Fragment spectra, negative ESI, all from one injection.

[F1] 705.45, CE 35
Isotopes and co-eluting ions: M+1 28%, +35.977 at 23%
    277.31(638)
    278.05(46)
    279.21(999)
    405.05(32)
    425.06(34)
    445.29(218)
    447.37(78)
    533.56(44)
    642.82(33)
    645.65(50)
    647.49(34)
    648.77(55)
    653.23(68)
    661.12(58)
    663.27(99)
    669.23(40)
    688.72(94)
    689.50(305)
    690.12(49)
Ion formula probably C40H66O8P-. This spectrum alone may not be enough to confirm it. Retention 96.3 min.

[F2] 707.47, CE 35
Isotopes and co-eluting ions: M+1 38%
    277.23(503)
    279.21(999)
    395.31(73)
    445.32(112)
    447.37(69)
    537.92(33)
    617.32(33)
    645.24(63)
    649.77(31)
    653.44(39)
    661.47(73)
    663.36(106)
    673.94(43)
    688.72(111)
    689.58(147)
[M+Na-2H]- of C38H71O8P; a weak lead is CCCCCCC=CCCCCCCCC(=O)OCC(COP(=O)(O)OC)OC(=O)CCCCCCCC=CCCCCCCCC or something close to it. Class: Glycerophospholipids. This ion alone may not settle the call. (p = 0.52). Retention 97.4 min.

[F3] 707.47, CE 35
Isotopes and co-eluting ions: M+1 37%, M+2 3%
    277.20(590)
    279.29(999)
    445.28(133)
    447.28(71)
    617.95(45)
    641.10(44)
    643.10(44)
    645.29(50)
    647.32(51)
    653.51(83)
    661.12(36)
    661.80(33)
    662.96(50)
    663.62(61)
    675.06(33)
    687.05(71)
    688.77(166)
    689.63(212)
Ion formula probably C40H68O8P-. This scan alone may not settle the call. Retention 96.4 min.

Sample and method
Acquired on: LTQ-FT (Thermo Fisher Scientific)
Sample metadata: blank injection
Study: LC-MS analysis of parsley
